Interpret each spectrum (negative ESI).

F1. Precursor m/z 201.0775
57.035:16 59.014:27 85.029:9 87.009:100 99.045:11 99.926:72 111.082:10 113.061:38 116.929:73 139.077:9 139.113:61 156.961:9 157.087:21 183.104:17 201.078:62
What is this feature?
Tentative composition C9H13O5-. This spectrum alone may not be enough to confirm it. The spectrum may be mixed. It comes off at 173 s. Energy setting: 28.
Peak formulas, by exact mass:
- m/z 201.078 precursor
- m/z 157.087 C8H13O3- (loss of CO2)
- m/z 139.077 C8H11O2- (loss of CH2O3)
- m/z 113.061 C6H9O2- (loss of C3H4O3)
- m/z 111.082 C7H11O- (loss of C2H2O4)
- m/z 99.045 C5H7O2-
- m/z 87.009 C3H3O3-
- m/z 85.029 C4H5O2-
- m/z 59.014 C2H3O2-
- m/z 57.035 C3H5O-

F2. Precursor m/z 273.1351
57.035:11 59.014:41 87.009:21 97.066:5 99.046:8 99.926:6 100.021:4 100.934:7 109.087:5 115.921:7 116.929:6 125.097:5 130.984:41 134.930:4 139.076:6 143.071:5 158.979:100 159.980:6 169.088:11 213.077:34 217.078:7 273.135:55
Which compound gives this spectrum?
Tentative composition C13H21O6-. The spectrum may be mixed. It comes off at 174 s. Energy setting: 28.

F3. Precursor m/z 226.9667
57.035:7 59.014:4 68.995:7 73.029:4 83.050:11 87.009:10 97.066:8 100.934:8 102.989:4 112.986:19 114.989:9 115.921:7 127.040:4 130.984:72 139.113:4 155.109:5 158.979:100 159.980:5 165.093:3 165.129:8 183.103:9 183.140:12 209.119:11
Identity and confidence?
No confident match or formula. The spectrum may be mixed. It comes off at 174 s. Energy setting: 28.

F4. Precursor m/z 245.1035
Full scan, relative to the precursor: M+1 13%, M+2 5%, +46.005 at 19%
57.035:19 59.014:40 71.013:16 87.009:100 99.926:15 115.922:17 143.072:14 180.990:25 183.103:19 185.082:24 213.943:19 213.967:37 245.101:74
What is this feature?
Neutral losses: C2H4O2 to 185.082. Small ions: 143.072 C7H11O3-, 87.009 C3H3O3-, 71.013 C3H3O2-, 59.014 C2H3O2-, 57.035 C3H5O-. It comes off at 174 s. Energy setting: 28.

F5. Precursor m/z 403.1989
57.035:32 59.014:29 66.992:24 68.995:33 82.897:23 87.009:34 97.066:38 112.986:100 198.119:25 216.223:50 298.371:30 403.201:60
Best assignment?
Small ions: 97.066 C6H9O-, 87.009 C3H3O3-, 59.014 C2H3O2-, 57.035 C3H5O-. The spectrum may be mixed. It comes off at 174 s. Energy setting: 28.

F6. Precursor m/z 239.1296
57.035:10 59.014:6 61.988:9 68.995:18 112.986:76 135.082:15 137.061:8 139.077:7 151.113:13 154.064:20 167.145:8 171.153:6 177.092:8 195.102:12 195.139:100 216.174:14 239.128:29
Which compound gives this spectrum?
Tentative composition C13H19O4-. The spectrum may be mixed. It comes off at 175 s. Energy setting: 28.
Peak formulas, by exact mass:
- m/z 239.128 precursor
- m/z 195.139 C12H19O2- (loss of CO2)
- m/z 177.092 C11H13O2- (loss of C2H6O2)
- m/z 167.145 C11H19O- (loss of C2O3)
- m/z 154.064 C8H10O3-•
- m/z 151.113 C10H15O- (loss of C3H4O3)
- m/z 139.077 C8H11O2-
- m/z 137.061 C8H9O2-
- m/z 135.082 C9H11O-
- m/z 59.014 C2H3O2-
- m/z 57.035 C3H5O-

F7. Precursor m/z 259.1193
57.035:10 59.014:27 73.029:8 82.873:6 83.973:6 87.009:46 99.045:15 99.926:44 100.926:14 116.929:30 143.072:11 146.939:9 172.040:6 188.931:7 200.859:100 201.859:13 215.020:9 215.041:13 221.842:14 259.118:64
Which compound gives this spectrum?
Tentative composition C12H19O6-. This spectrum alone may not be enough to confirm it. Much of the strong signal is not assigned to this ion. The spectrum may be mixed. It comes off at 175 s. Energy setting: 28.

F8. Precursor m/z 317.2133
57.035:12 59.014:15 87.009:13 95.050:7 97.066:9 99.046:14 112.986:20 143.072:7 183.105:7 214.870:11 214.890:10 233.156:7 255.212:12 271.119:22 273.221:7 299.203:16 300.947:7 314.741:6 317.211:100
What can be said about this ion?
Composition C20H29O3-; not identified further. The spectrum may be mixed. It comes off at 175 s. Energy setting: 28.
Peak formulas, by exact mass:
- m/z 317.211 precursor
- m/z 299.203 C20H27O2- (loss of H2O)
- m/z 255.212 C19H27- (loss of CH2O3)
- m/z 143.072 C7H11O3-
- m/z 99.046 C5H7O2-
- m/z 97.066 C6H9O-
- m/z 95.050 C6H7O-
- m/z 87.009 C3H3O3-
- m/z 59.014 C2H3O2-
- m/z 57.035 C3H5O-

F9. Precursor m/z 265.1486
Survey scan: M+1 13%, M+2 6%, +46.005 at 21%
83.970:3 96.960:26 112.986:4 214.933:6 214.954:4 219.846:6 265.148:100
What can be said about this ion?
Likely Dodecyl sulfate, CCCCCCCCCCCCOS(=O)(=O)O or a close isomer (C12H26O4S, [M-H]-). This scan alone may not settle the call. It comes off at 176 s. Energy setting: 28.
Possible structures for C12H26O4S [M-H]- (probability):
- Dodecyl sulfate, CCCCCCCCCCCCOS(=O)(=O)O: 85%
- other: 15%
Peak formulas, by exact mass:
- m/z 265.148 precursor
- m/z 96.960 HO4S-

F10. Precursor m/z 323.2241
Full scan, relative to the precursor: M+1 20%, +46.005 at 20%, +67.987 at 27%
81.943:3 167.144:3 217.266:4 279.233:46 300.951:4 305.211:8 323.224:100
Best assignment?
Tentative composition C19H31O4-. It comes off at 176 s. Energy setting: 28.
Peak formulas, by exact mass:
- m/z 323.224 precursor
- m/z 279.233 C18H31O2- (loss of CO2)
- m/z 167.144 C11H19O-

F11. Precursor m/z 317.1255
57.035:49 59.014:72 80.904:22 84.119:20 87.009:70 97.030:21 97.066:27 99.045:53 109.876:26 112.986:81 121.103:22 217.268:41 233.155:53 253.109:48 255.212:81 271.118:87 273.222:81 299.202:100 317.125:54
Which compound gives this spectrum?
Tentative composition C14H21O8-. This scan alone may not settle the call. The spectrum may be mixed. It comes off at 177 s. Energy setting: 28.

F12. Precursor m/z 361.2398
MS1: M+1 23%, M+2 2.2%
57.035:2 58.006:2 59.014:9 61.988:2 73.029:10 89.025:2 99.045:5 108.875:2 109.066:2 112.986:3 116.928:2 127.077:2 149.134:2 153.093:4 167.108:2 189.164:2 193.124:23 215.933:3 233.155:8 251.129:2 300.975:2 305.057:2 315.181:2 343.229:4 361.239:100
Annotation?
Tentatively the lipid FA 22:5;O2 (C22H34O4, [M-H]-). It comes off at 177 s. Energy setting: 28.
Peak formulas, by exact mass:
- m/z 361.239 precursor
- m/z 343.229 C22H31O3- (loss of H2O)
- m/z 251.129 C14H19O4-
- m/z 233.155 C15H21O2-
- m/z 193.124 C12H17O2-
- m/z 189.164 C14H21-
- m/z 167.108 C10H15O2-
- m/z 153.093 C9H13O2-
- m/z 149.134 C11H17-
- m/z 127.077 C7H11O2-
- m/z 109.066 C7H9O-
- m/z 99.045 C5H7O2-
- m/z 89.025 C3H5O3-
- m/z 73.029 C3H5O2-
- m/z 59.014 C2H3O2-
- m/z 57.035 C3H5O-

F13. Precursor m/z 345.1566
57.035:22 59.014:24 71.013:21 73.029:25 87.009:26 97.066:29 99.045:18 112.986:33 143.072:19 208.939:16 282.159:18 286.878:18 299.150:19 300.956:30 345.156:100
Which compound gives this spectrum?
Tentative composition C16H25O8-. This spectrum alone may not be enough to confirm it. The spectrum may be mixed. It comes off at 178 s. Energy setting: 28.
Peak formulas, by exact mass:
- m/z 345.156 precursor
- m/z 299.150 C15H23O6- (loss of CH2O2)
- m/z 143.072 C7H11O3-
- m/z 99.045 C5H7O2-
- m/z 97.066 C6H9O-
- m/z 87.009 C3H3O3-
- m/z 73.029 C3H5O2-
- m/z 59.014 C2H3O2-
- m/z 57.035 C3H5O-

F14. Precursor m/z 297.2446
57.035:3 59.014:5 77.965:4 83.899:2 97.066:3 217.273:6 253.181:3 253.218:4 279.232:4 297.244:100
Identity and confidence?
Composition C18H33O3-; not identified further. The spectrum may be mixed. It comes off at 178 s. Energy setting: 28.
Peak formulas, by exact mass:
- m/z 297.244 precursor
- m/z 279.232 C18H31O2- (loss of H2O)
- m/z 253.218 C16H29O2- (loss of C2H4O)
- m/z 253.181 C15H25O3- (loss of C3H8)
- m/z 97.066 C6H9O-
- m/z 59.014 C2H3O2-
- m/z 57.035 C3H5O-

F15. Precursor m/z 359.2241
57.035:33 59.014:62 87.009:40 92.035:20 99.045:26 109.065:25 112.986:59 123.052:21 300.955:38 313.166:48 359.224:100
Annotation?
Tentative composition C22H31O4-. This scan alone may not settle the call. The spectrum may be mixed. It comes off at 179 s. Energy setting: 28.

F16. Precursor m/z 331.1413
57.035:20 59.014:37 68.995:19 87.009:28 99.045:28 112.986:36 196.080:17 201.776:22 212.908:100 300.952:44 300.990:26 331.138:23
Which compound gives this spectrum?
Small ions: 99.045 C5H7O2-, 87.009 C3H3O3-, 59.014 C2H3O2-, 57.035 C3H5O-. The spectrum may be mixed. It comes off at 180 s. Energy setting: 28.

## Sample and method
Organism: Mus musculus
Acquired on: Thermo Q Exactive HF hybrid Orbitrap
Sample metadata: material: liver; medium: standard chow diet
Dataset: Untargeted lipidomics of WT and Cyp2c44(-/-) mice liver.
